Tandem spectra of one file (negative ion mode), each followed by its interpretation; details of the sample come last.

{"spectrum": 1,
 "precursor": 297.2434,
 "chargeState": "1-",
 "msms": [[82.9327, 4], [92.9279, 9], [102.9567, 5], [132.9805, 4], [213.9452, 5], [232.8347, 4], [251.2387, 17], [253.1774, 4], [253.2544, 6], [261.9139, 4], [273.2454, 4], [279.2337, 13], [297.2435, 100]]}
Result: Ion formula probably C18H33O3-. Observed at 5.8 min. Energy setting: 30.

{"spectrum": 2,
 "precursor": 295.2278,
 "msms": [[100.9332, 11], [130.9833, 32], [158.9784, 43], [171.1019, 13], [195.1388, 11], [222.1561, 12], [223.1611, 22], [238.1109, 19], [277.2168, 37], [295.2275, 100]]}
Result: Composition C18H31O3-; not identified further. Possibly formed in the source. Observed at 5.8 min. Energy setting: 30.

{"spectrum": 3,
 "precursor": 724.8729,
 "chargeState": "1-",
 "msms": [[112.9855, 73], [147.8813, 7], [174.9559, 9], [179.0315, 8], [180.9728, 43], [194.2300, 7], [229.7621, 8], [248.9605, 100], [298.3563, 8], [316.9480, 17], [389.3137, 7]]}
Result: Reads as salt cluster ion (C11H7O18F6Na8-). Observed at 5.7 min. Energy setting: 30.

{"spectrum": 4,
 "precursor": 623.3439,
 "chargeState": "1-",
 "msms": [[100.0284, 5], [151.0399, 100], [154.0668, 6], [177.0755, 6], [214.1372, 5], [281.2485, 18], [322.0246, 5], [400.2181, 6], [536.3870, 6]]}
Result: Ion formula probably C33H51O11-. Observed at 5.8 min. Energy setting: 30.
Peak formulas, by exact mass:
  151.0399 C8H7O3-
  281.2485 C18H33O2-

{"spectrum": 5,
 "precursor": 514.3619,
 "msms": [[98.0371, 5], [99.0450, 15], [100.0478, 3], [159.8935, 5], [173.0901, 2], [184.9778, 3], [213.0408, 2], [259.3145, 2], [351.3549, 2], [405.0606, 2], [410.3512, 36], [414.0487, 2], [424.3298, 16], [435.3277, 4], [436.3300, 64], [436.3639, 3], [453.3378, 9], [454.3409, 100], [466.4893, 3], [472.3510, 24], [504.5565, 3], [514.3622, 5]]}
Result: Ion formula probably C32H49O5-. The selected precursor is its M+1 isotope peak. Observed at 5.7 min. Energy setting: 30.

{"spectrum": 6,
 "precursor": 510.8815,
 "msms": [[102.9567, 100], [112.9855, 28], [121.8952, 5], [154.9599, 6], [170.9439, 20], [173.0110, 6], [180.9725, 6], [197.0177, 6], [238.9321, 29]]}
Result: Likely inorganic or metal-containing ion. Observed at 5.7 min. Energy setting: 30.

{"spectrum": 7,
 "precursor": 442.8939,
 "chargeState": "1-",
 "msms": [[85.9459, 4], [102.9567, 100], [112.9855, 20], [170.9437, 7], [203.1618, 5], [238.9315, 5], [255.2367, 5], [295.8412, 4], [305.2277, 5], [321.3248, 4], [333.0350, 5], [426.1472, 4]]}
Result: Likely inorganic or metal-containing ion. Observed at 5.7 min. Energy setting: 30.

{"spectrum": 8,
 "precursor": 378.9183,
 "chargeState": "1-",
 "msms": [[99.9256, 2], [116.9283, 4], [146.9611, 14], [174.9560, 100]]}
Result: Likely inorganic or metal-containing ion. This scan alone may not settle the call. Observed at 5.8 min. Energy setting: 30.

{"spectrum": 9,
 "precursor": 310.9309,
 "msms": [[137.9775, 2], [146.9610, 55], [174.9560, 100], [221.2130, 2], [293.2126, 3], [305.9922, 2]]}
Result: Likely inorganic or metal-containing ion. The spectrum may be mixed. Observed at 5.8 min. Energy setting: 30.

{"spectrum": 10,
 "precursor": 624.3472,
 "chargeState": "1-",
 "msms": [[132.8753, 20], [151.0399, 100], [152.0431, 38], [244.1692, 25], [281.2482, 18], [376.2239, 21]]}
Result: Ion formula probably C33H51O11-. The selected precursor is its M+1 isotope peak. Observed at 5.8 min. Energy setting: 30.

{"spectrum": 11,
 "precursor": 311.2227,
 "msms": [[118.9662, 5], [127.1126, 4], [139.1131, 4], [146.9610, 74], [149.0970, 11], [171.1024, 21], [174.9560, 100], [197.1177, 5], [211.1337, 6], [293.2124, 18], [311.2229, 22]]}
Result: Ion formula probably C18H31O4-. Possibly formed in the source. Some main peaks are unassigned, so the spectrum may be mixed. The spectrum may be mixed. Observed at 5.7 min. Energy setting: 30.

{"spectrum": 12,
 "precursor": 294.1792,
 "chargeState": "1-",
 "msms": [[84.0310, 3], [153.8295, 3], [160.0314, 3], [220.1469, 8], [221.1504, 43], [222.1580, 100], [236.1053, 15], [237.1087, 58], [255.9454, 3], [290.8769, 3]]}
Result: Composition C17H25O4-; not identified further. The selected precursor is its M+1 isotope peak. Observed at 5.7 min. Energy setting: 30.

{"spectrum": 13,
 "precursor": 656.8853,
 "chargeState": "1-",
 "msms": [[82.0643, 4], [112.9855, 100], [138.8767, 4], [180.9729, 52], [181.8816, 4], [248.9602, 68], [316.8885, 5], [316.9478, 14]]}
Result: Likely inorganic or metal-containing ion. Observed at 5.7 min. Energy setting: 30.

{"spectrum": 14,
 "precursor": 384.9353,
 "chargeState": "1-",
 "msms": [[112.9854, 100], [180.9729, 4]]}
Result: Reads as salt cluster ion (C6O6F9Na2-). Observed at 5.7 min. Energy setting: 30.

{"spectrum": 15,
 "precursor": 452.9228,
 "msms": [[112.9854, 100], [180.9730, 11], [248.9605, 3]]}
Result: Reads as salt cluster ion (C7H7O14Na6-). Observed at 5.7 min. Energy setting: 30.

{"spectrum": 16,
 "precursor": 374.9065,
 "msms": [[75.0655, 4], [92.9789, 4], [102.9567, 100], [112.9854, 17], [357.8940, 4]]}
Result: Likely inorganic or metal-containing ion. The spectrum may be mixed. Observed at 5.7 min. Energy setting: 30.

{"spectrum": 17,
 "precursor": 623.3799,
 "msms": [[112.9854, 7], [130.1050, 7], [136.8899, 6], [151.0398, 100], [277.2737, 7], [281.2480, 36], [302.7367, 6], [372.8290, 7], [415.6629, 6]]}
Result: Ion formula probably C34H55O10-. This scan alone may not settle the call. The spectrum may be mixed. Observed at 5.7 min. Energy setting: 30.
Peak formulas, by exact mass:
  151.0398 C8H7O3-
  281.2480 C18H33O2-

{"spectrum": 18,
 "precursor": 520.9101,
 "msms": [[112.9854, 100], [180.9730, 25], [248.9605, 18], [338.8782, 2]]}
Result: Likely inorganic or metal-containing ion. Observed at 5.7 min. Energy setting: 30.

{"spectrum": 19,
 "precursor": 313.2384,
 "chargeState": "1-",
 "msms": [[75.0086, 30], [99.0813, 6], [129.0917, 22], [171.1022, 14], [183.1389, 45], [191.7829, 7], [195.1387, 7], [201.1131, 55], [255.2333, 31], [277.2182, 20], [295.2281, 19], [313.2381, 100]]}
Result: Likely the lipid FA 18:1;O2 (C18H34O4, [M-H]-). Observed at 5.7 min. Energy setting: 30.
Peak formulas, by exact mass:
  75.0086 C2H3O3-
  99.0813 C6H11O-
  129.0917 C7H13O2- loss of C11H20O2
  171.1022 C9H15O3- loss of C9H18O
  183.1389 C11H19O2- loss of C7H14O2
  195.1387 C12H19O2- loss of C6H14O2
  201.1131 C10H17O4- loss of C8H16
  255.2333 C16H31O2- loss of C2H2O2
  277.2182 C18H29O2- loss of 2 H2O
  295.2281 C18H31O3- loss of H2O
  313.2381 C18H33O4- (precursor)

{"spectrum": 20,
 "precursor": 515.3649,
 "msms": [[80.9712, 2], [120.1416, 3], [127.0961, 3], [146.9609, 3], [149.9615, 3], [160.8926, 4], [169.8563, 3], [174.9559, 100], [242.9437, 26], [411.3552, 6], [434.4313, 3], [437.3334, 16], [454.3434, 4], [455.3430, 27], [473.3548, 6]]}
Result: Ion formula probably C32H49O5-. The selected precursor is its M+2 isotope peak. The spectrum may be mixed. Observed at 5.7 min. Energy setting: 30.

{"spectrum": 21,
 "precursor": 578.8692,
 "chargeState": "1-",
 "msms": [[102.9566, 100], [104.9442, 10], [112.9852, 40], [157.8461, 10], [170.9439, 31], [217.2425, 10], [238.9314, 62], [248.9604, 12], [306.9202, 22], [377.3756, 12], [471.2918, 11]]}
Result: Likely inorganic or metal-containing ion. Observed at 5.8 min. Energy setting: 30.

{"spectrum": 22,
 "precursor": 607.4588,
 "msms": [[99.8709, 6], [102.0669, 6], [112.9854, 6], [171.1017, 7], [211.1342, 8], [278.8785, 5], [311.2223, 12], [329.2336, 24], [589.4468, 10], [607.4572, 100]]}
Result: Ion C36H63O7-, likely [M-H]- of C36H64O7; structure open. Likely class: Fatty Acyls. Observed at 5.7 min. Energy setting: 30.
Peak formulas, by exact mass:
  171.1017 C9H15O3-
  211.1342 C12H19O3-
  311.2223 C18H31O4-
  329.2336 C18H33O5-
  589.4468 C36H61O6- loss of H2O
  607.4572 C36H63O7- (precursor)

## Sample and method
Organism: Helicoverpa armigera
MS platform: Thermo Fusion Tribrid Orbitrap
Run details: time: late response (48 h); treatment: artificial diet with rCanPI-7 protease inhibitor; method: negative mode; medium: artificial diet; material: whole larvae; sample source: Late
Project: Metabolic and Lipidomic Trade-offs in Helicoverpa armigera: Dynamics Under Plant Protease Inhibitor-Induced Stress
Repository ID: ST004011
